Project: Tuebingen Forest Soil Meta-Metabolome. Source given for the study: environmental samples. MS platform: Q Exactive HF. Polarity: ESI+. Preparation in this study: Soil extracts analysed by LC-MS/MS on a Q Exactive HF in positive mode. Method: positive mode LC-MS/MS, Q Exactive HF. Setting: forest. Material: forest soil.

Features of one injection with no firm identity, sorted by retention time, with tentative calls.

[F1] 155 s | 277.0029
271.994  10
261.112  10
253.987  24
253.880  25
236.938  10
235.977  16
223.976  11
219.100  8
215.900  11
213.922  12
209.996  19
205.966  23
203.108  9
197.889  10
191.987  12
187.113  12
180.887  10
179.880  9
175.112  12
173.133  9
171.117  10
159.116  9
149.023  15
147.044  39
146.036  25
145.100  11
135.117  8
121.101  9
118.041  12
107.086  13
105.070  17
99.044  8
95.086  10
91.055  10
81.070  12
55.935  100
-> By mass alone: 99.044 C5H7O2+. Formula: undetermined. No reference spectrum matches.

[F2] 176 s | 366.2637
366.264  54 precursor
289.215  7
218.856  20
183.185  8
179.106  5 C11H15O2+
167.107  5 C10H15O2+
159.116  9
149.096  11
145.101  6
123.080  6 C8H11O+
95.086  6 C7H11+
74.097  100 C4H12N+
60.045  8 C2H6NO+
57.070  11 C4H9+
-> Ion formula probably C21H36NO4+. (p = 0.84)

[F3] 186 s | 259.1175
253.881  4
241.122  5
236.940  6
229.119  5
217.121  5
215.142  7
215.106  7
213.126  9
211.108  7
201.127  4
201.091  4
199.110  5
194.944  3
187.111  4
185.132  5
185.095  4
173.132  4
173.095  5
173.059  5 C11H9O2+ loss of CH10O4
171.116  6
159.116  6
159.080  6 C11H11O+
157.101  5
145.101  6
143.085  6 C11H11+
133.101  5
131.085  4
119.085  3
107.085  7 C8H11+
105.070  5 C8H9+
95.086  4
87.044  11 C4H7O2+
81.070  3
74.097  6
69.034  100 C4H5O+
55.935  3
-> Ion formula probably C12H19O6+. (p = 0.70)

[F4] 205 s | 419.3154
407.737  8
398.759  6
291.231  7 C19H31O2+
228.091  6
149.023  41 C8H5O3+
143.084  6
120.056  9
113.852  7
85.101  21 C6H13+
75.100  6
74.097  100
71.086  53 C5H11+
62.031  7
57.071  36 C4H9+
-> C26H43O4+; most likely C26H42O4 as [M+H]+. No structure assigned. Class: Benzene and substituted derivatives. (p = 0.98).
Chance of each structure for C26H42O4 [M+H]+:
- Diisononyl phthalate, CC(C)CCCCCCOC(=O)c1ccccc1C(=O)OCCCCCCC(C)C, p=30%
- Bis(3,5,5-trimethylhexyl) phthalate, CC(CCOC(=O)c1ccccc1C(=O)OCCC(C)CC(C)(C)C)CC(C)(C)C, p=6%
- CC(C)CCCCCCCOC(=O)c1ccccc1C(=O)OCCCCCC(C)C, p=3%
- none of these, p=61%

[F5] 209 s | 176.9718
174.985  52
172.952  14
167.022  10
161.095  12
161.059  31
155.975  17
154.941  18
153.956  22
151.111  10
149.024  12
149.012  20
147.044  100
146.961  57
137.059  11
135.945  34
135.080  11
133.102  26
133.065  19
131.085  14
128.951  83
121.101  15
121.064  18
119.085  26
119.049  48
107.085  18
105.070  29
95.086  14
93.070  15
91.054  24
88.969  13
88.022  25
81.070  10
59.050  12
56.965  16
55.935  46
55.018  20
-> Reads as iron adduct ion (FeC4H6N2ONa+). (p = 0.95)

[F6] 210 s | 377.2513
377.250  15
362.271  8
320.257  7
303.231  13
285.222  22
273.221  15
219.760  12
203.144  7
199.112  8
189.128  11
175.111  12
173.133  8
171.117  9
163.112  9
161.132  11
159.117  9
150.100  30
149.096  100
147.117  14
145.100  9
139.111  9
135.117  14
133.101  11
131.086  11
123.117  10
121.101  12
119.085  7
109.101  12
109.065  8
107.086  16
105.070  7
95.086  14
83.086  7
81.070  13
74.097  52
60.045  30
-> Ion formula probably C22H34NO4+. What was isolated is the M+1 isotope of that ion. (p = 0.84)

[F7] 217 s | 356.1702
341.098  4
321.133  3
299.199  3
277.142  6
275.127  7 C16H19O4+ loss of CH7NO3
259.133  4 C16H19O3+ loss of CH7NO4
247.132  6 C15H19O3+
231.137  6 C15H19O2+
229.122  3
219.064  3
215.107  15 C14H15O2+
213.126  4
203.069  3
199.110  3
191.068  3
161.097  3
157.101  3
157.065  3
151.039  19 C8H7O3+
138.062  3
137.060  43 C8H9O2+
135.081  3
107.086  4 C8H11+
106.064  3
100.862  3
95.086  3
91.058  5
86.097  3
75.100  3
74.097  100 C4H12N+
73.047  3
69.070  3
57.070  9 C4H9+
-> Ion formula probably C17H26NO7+. (p = 0.62)

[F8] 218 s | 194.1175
194.117  100 precursor
188.924  27
179.106  12
177.054  10
170.973  24
170.914  11
154.981  7
152.143  7
152.070  10 C8H10NO2+ loss of C3H6
149.096  12
142.981  14
141.971  28
138.066  18
137.096  13 C9H13O+ loss of C2H3NO
137.059  6 C8H9O2+ loss of C3H7N
136.047  7
135.117  26
135.081  8 C9H11O+ loss of C2H5NO
135.044  95 C8H7O2+ loss of C3H9N
133.101  11
121.101  11
113.964  9
109.959  18
109.101  10 C8H13+ loss of C3H3NO2
109.065  8 C7H9O+ loss of C4H7NO
107.086  23 C8H11+ loss of C3H5NO2
95.086  15 C7H11+ loss of C4H5NO2
93.070  24 C7H9+
91.055  7 C7H7+
89.060  14
82.934  10
81.070  10 C6H9+
79.055  9 C6H7+
72.081  9 C4H10N+
67.055  8 C5H7+
58.066  27 C3H8N+
-> C11H16NO2+; most likely C11H15NO2 as [M+H]+. No structure assigned. (p = 0.80)

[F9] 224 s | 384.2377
315.195  4
292.162  14
291.158  53 C17H23O4+ loss of C3H11NO2
285.184  3
276.168  2
275.163  10
245.153  5
229.158  8
227.142  6
199.148  3
189.090  2
187.112  3
175.111  8 C12H15O+
173.096  2
167.106  2
163.075  3
159.081  3
157.101  2
147.080  16 C10H11O+
147.044  8 C9H7O2+
145.101  3
143.085  3
137.060  3
133.101  2
121.101  2
121.065  3
119.050  2
109.102  5 C8H13+
107.086  3
107.049  5 C7H7O+
95.086  3
85.065  2
75.100  4
74.097  100
57.071  10 C4H9+
55.055  3
-> Ion formula probably C20H34NO6+. (p = 0.79)

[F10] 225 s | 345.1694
345.169  16 precursor
329.174  25
301.179  12 C19H25O3+ loss of CO2
301.144  11 C18H21O4+ loss of C2H4O
287.200  11
283.169  21 C19H23O2+ loss of CH2O3
269.189  18
243.138  13 C16H19O2+
241.122  13 C16H17O2+
227.144  11 C16H19O+
225.127  14 C16H17O+
213.127  15 C15H17O+
211.149  11 C16H19+
203.106  12 C13H15O2+
195.117  11 C15H15+
187.112  13 C13H15O+
184.134  36
175.113  11 C12H15O+
171.117  14
167.107  16 C10H15O2+
161.060  13 C10H9O2+
159.080  15 C11H11O+
149.096  34
147.081  16 C10H11O+
137.060  38 C8H9O2+
133.101  12
133.065  12 C9H9O+
131.086  11
121.065  11 C8H9O+
119.086  12 C9H11+
109.101  17 C8H13+
107.086  25 C8H11+
95.086  17 C7H11+
81.070  11 C6H9+
74.097  100
57.071  13 C4H9+
-> Composition C20H25O5+; not identified further. (p = 0.90)

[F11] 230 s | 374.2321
374.232  100 precursor
317.209  4
316.197  11
315.195  44 C20H27O3+ loss of C2H5NO
299.200  6 C20H27O2+ loss of C2H5NO2
297.184  6 C20H25O2+ loss of C2H7NO2
276.167  3
275.164  14 C17H23O3+ loss of C5H9NO
271.205  4 C19H27O+
270.193  6
269.190  30 C19H25O+
254.166  3
253.195  6 C19H25+
251.179  9 C19H23+
241.195  4 C18H25+
211.148  5 C16H19+
209.133  2
197.132  3
187.111  2
175.112  4 C12H15O+
161.096  5 C11H13O+
149.096  6
147.080  19 C10H11O+
145.101  4
133.101  4
121.101  7
119.086  3
109.101  4
107.086  6 C8H11+
101.080  2
100.076  46 C5H10NO+
95.086  3
74.097  6 C4H12N+
60.045  3
59.069  3
58.066  96 C3H8N+
-> Ion formula probably C22H32NO4+. (p = 0.75)

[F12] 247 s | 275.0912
275.091  5 precursor
249.148  3
231.137  17
229.159  5
229.122  5
217.122  4
213.127  11
203.143  5
203.106  6 C13H15O2+ loss of C2O3
201.127  3
189.127  4
185.132  7
175.076  3
173.132  4
173.096  4 C12H13O+
171.116  10
161.096  4
159.117  9
157.101  7 C12H13+
152.042  8
151.039  100 C8H7O3+
147.080  6 C10H11O+
145.101  5
143.085  4 C11H11+
133.101  4
131.085  6
121.101  3
119.086  5 C9H11+
109.101  4
107.086  6 C8H11+
107.049  5 C7H7O+
105.070  7 C8H9+
99.045  3
95.086  7 C7H11+
93.070  5 C7H9+
81.070  4 C6H9+
-> C15H15O5+; most likely C15H14O5 as [M+H]+. No structure assigned. (p = 0.89)

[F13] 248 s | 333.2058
333.205  39 precursor
315.195  27 C20H27O3+ loss of H2O
287.199  23
287.164  12 C18H23O3+ loss of C2H6O
277.144  29 C16H21O4+ loss of C4H8
269.189  27
269.153  11 C18H21O2+ loss of C2H8O2
251.178  12
232.141  14
231.138  100 C15H19O2+
213.128  35 C15H17O+
203.143  16 C14H19O+
189.127  14 C13H17O+
185.132  17 C14H17+
183.117  11 C14H15+
175.111  13 C12H15O+
173.132  15
171.117  13
161.096  16 C11H13O+
159.117  19
149.096  13
147.117  12
147.080  31 C10H11O+
145.101  19
133.101  18
123.081  12 C8H11O+
121.101  22
119.085  20 C9H11+
109.101  17 C8H13+
107.086  35 C8H11+
105.070  18 C8H9+
95.086  22 C7H11+
93.070  13 C7H9+
81.070  20 C6H9+
74.097  33
69.070  13 C5H9+
-> C20H29O4+; most likely C20H28O4 as [M+H]+. No structure assigned. (p = 0.87)

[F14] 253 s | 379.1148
379.114  17 precursor
363.182  6
317.175  9
315.157  6
299.163  8
289.178  6
271.168  10
241.155  5
231.136  5
215.107  4 C14H15O2+
173.081  10 C8H13O4+
167.106  5 C10H15O2+
159.117  6
155.070  19 C8H11O3+
145.101  5
143.085  5 C11H11+
133.101  4
131.086  5
123.080  5 C8H11O+
121.101  7
119.086  6 C9H11+
109.101  5 C8H13+
109.065  5 C7H9O+
107.086  10 C8H11+
105.070  4 C8H9+
105.055  9 C4H9O3+
97.065  5 C6H9O+
95.086  4 C7H11+
93.070  5 C7H9+
87.045  33 C4H7O2+
75.100  5
74.097  100
69.034  79 C4H5O+
67.055  4 C5H7+
59.050  4 C3H7O+
57.071  10 C4H9+
-> C20H20NaO6+; most likely C20H20O6 as [M+Na]+. No structure assigned. This ion alone may not settle the call. (p = 0.82)

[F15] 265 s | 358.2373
358.237  100 precursor
343.153  10
301.215  20
300.202  21
299.200  87 C20H27O2+ loss of C2H5NO
281.190  11 C20H25O+ loss of C2H7NO2
271.205  19 C19H27O+ loss of C3H5NO2
269.153  18
255.210  12
254.198  9
253.194  40 C19H25+
217.837  10
211.149  18 C16H19+
197.132  11 C15H17+
187.111  13 C13H15O+
173.133  10
171.116  13
161.096  14 C11H13O+
159.117  11
149.096  8
148.084  8
147.117  19
147.080  45 C10H11O+
145.101  14
135.117  10
133.101  19
131.085  13
121.101  42
119.086  13 C9H11+
109.101  14 C8H13+
107.086  24 C8H11+
105.070  10 C8H9+
95.086  16 C7H11+
93.070  11 C7H9+
81.070  11 C6H9+
74.097  53 C4H12N+
-> Ion formula probably C22H32NO3+. (p = 0.79)

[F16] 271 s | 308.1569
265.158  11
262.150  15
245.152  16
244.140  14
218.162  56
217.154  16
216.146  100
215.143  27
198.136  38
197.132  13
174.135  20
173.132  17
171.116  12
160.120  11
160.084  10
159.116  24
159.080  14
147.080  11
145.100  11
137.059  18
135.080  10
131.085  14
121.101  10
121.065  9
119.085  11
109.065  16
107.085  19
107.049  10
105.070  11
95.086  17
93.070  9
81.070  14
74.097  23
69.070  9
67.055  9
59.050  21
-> Composition C17H23O5+; not identified further. What was isolated is the M+1 isotope of that ion.
